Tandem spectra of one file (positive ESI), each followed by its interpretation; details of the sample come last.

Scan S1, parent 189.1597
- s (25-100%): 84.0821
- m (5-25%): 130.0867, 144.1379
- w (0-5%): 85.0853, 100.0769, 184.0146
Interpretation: Composition C9H21N2O2+; not identified further. This scan alone may not settle the call. RT = 16 s

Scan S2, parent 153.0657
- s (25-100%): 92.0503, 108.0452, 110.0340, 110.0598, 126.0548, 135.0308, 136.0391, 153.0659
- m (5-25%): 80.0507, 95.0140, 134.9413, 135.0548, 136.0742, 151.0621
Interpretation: Losses from the precursor: NH3 to 136.0391, HCN to 126.0548, HNCO to 110.0598, CH3NO to 108.0452. Fragments with one fitting formula: 136.0391 C7H6NO2+, 126.0548 C6H8NO2+. RT = 48 s

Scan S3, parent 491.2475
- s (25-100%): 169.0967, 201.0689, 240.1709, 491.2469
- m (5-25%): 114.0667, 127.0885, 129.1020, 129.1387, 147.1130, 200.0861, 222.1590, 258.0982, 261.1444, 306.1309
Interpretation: Fragments with one fitting formula: 147.1130 C6H15N2O2+, 129.1387 C7H17N2+, 129.1020 C6H13N2O+, 114.0667 C4H8N3O+. RT = 52 s

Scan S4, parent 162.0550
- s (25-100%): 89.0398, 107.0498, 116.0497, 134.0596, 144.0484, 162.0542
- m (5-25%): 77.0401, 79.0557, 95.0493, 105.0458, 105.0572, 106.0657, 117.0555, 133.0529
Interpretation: Composition C9H8NO2+; not identified further. Likely class: Quinolines and derivatives. This scan alone may not settle the call. RT = 57 s.
Peaks:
162.0542 C9H8NO2+ (precursor)
134.0596 C8H8NO+ loss of CO
133.0529 C8H7NO+•
116.0497 C8H6N+ loss of CH2O2
107.0498 C7H7O+ loss of C2HNO
106.0657 C7H8N+ loss of C2O2
95.0493 C6H7O+ loss of C3HNO

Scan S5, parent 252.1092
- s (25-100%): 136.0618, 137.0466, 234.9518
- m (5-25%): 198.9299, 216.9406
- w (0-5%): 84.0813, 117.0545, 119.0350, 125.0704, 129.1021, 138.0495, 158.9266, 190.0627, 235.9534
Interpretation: Tentatively Deoxyadenosine, Nc1ncnc2c1ncn2C1CC(O)C(CO)O1 (C10H13N5O3, [M+H]+). RT = 93 s.
Peaks:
137.0466 C5H5N4O+ loss of C5H9NO2
136.0618 C5H6N5+ loss of C5H8O3
Chance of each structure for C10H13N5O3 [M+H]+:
0.62 Deoxyadenosine, Nc1ncnc2c1ncn2C1CC(O)C(CO)O1
0.05 cordycepin, Nc1ncnc2c1ncn2C1OC(CO)CC1O
0.04 5'-deoxyadenosine, CC1OC(n2cnc3c(N)ncnc32)C(O)C1O
0.29 something else

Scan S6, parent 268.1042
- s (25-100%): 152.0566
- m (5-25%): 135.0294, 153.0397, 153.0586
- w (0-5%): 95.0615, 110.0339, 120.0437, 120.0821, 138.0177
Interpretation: Tentatively 2'-Deoxyguanosine, N=c1nc(O)c2ncn(C3CC(O)C(CO)O3)c2[nH]1 (C10H13N5O4, [M+H]+). Likely class: Purine nucleosides. This scan alone may not settle the call. RT = 100 s.
Peaks:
152.0566 C5H6N5O+ loss of C5H8O3
135.0294 C5H3N4O+ loss of C5H11NO3
Chance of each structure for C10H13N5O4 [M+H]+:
0.55 2'-Deoxyguanosine, N=c1nc(O)c2ncn(C3CC(O)C(CO)O3)c2[nH]1
0.03 Nc1nc(=O)c2ncn(C3OC(CO)CC3O)c2[nH]1
0.42 something else

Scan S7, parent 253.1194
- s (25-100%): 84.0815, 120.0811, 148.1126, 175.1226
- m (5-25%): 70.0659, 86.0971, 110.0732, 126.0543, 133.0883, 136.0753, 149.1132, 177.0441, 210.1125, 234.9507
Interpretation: Fragments with one fitting formula: 148.1126 C10H14N+, 120.0811 C8H10N+, 86.0971 C5H12N+, 84.0815 C5H10N+. Possible markers: 120.0811 (phenylalanine immonium), 86.0971 (leucine or isoleucine immonium), 84.0815 (lysine or pipecolate immonium). RT = 185 s

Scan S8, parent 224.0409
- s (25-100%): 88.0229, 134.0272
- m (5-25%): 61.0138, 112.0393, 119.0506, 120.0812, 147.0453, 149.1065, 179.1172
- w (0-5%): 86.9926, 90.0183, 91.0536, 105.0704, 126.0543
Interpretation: Best ion formula, uncertain: C7H14NO3S2+. This spectrum alone may not be enough to confirm it. RT = 212 s

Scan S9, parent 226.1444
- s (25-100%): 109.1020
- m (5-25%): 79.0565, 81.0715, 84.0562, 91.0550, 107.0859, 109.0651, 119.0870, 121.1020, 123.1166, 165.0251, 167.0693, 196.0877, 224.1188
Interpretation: Best ion formula, uncertain: C12H20NO3+. RT = 235 s.
Peaks:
123.1166 C9H15+ loss of C3H5NO3
121.1020 C9H13+ loss of C3H7NO3
109.1020 C8H13+ loss of C4H7NO3
109.0651 C7H9O+ loss of C5H11NO2
107.0859 C8H11+ loss of C4H9NO3
91.0550 C7H7+ loss of C5H13NO3

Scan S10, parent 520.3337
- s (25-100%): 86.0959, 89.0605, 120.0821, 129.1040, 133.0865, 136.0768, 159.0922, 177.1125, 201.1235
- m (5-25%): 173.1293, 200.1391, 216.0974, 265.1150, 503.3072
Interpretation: Best ion formula, uncertain: C22H50NO12+. This spectrum alone may not be enough to confirm it. RT = 235 s

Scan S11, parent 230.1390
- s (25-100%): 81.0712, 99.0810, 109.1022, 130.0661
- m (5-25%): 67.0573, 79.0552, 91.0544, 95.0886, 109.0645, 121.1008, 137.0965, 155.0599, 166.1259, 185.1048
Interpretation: Best ion formula, uncertain: C11H20NO4+. This spectrum alone may not be enough to confirm it. RT = 236 s.
Peaks:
137.0965 C9H13O+ loss of C2H7NO3
130.0661 C9H8N+ loss of C2H12O4
121.1008 C9H13+ loss of C2H7NO4
109.1022 C8H13+ loss of C3H7NO4
109.0645 C7H9O+ loss of C4H11NO3
99.0810 C6H11O+ loss of C5H9NO3
91.0544 C7H7+ loss of C4H13NO4
79.0552 C6H7+ loss of C5H13NO4

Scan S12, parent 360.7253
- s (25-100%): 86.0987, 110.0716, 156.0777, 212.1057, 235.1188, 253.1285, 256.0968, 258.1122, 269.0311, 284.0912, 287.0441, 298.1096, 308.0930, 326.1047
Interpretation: Fragments with one fitting formula: 110.0716 C5H8N3+. Possible markers: 110.0716 (histidine immonium). RT = 239 s

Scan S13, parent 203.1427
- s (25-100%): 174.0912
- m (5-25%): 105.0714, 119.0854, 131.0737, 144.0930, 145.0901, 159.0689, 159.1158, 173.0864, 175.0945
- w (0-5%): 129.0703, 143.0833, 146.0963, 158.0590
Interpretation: Composition C14H19O+; not identified further. This scan alone may not settle the call. Much of the strong signal is not assigned to this ion. RT = 242 s

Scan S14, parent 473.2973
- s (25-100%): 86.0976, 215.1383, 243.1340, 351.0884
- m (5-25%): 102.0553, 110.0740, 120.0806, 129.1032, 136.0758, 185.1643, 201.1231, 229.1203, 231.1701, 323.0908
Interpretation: Best ion formula, uncertain: C22H41N4O7+. This scan alone may not settle the call. RT = 245 s

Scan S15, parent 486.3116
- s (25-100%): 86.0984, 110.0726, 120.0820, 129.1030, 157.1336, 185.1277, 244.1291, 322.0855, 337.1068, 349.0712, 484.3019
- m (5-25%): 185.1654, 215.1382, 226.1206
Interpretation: Fragments with one fitting formula: 157.1336 C8H17N2O+, 129.1030 C6H13N2O+. RT = 251 s

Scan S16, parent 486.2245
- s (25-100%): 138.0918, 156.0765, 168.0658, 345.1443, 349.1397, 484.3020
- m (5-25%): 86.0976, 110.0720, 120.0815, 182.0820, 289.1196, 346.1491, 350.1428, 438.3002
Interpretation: Fragments with one fitting formula: 168.0658 C8H10NO3+, 138.0918 C8H12NO+, 120.0815 C8H10N+. RT = 271 s

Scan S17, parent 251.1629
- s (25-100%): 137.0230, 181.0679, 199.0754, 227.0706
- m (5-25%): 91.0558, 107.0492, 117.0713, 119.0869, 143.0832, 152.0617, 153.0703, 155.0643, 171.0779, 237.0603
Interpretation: Fragments with one fitting formula: 107.0492 C7H7O+. RT = 273 s

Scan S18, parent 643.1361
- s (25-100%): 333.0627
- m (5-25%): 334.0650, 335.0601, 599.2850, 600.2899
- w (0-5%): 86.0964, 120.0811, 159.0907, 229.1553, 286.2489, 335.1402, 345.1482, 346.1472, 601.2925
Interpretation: Best ion formula, uncertain: C24H28N8NaO8S2+. RT = 276 s

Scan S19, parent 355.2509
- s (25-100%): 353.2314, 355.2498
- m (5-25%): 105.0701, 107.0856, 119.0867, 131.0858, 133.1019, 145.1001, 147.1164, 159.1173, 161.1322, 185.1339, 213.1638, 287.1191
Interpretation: Fragments with one fitting formula: 133.1019 C10H13+, 131.0858 C10H11+, 107.0856 C8H11+, 105.0701 C8H9+. RT = 316 s

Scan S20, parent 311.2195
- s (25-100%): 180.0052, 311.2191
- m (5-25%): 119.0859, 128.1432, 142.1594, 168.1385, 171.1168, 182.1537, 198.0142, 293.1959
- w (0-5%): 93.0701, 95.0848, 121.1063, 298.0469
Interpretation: Composition C16H32NaO4+; not identified further. This ion alone may not settle the call. RT = 321 s

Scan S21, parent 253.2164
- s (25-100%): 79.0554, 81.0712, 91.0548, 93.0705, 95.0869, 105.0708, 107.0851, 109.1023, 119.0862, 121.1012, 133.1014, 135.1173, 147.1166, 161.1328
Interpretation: Best ion formula, uncertain: C16H29O2+. This spectrum alone may not be enough to confirm it. RT = 321 s.
Peaks:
135.1173 C10H15+ loss of C6H14O2
133.1014 C10H13+ loss of C6H16O2
121.1012 C9H13+ loss of C7H16O2
119.0862 C9H11+ loss of C7H18O2
109.1023 C8H13+ loss of C8H16O2
107.0851 C8H11+ loss of C8H18O2
105.0708 C8H9+ loss of C8H20O2
93.0705 C7H9+ loss of C9H20O2
91.0548 C7H7+ loss of C9H22O2
79.0554 C6H7+ loss of C10H22O2

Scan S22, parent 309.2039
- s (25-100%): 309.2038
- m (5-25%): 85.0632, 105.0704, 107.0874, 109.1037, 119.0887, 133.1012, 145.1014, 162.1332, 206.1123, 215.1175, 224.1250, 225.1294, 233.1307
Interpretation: Fragments with one fitting formula: 105.0704 C8H9+. RT = 330 s

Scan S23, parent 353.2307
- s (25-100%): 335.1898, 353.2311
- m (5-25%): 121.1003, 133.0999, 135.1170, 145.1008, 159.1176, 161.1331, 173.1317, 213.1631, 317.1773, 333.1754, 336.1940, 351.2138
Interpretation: Fragments with one fitting formula: 161.1331 C12H17+, 159.1176 C12H15+, 135.1170 C10H15+. RT = 339 s

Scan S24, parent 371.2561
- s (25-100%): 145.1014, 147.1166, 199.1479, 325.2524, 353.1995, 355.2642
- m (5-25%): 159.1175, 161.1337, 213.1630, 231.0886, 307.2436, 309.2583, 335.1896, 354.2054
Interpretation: Fragments with one fitting formula: 159.1175 C12H15+, 147.1166 C11H15+, 145.1014 C11H13+. RT = 375 s

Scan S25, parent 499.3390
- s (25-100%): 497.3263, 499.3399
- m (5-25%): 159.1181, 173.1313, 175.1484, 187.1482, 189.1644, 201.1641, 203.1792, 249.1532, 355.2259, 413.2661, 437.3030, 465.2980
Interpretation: Unknown. RT = 380 s

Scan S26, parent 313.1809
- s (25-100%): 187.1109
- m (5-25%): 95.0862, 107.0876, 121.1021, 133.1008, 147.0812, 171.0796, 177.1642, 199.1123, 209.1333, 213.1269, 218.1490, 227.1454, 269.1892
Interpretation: Best ion formula, uncertain: C20H25O3+. RT = 405 s

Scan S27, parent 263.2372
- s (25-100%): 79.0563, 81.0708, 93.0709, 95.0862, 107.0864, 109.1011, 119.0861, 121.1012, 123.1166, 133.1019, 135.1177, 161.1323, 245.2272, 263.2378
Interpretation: Composition C18H31O+; not identified further. Likely class: Fatty Acyls. RT = 431 s.
Peaks:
263.2378 C18H31O+ (precursor)
245.2272 C18H29+ loss of H2O
161.1323 C12H17+ loss of C6H14O
135.1177 C10H15+ loss of C8H16O
133.1019 C10H13+ loss of C8H18O
123.1166 C9H15+ loss of C9H16O
121.1012 C9H13+ loss of C9H18O
119.0861 C9H11+ loss of C9H20O
109.1011 C8H13+ loss of C10H18O
107.0864 C8H11+ loss of C10H20O
95.0862 C7H11+ loss of C11H20O
93.0709 C7H9+ loss of C11H22O
81.0708 C6H9+ loss of C12H22O

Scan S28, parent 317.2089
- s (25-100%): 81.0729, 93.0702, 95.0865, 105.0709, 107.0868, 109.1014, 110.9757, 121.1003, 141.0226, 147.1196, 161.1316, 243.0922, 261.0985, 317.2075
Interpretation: Best ion formula, uncertain: C18H30NaO3+. This scan alone may not settle the call. RT = 440 s

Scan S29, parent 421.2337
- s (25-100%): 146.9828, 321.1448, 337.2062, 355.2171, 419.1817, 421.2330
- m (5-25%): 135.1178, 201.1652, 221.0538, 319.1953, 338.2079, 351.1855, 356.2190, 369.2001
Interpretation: Composition C18H39NaO7P+; not identified further. RT = 442 s

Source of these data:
Source: Mus musculus
MS platform: maXis
Study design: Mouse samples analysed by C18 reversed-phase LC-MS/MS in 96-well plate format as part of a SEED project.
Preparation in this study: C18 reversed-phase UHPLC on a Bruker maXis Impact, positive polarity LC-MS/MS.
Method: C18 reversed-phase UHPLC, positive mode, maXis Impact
Data set: SEED - select analysis files
MassIVE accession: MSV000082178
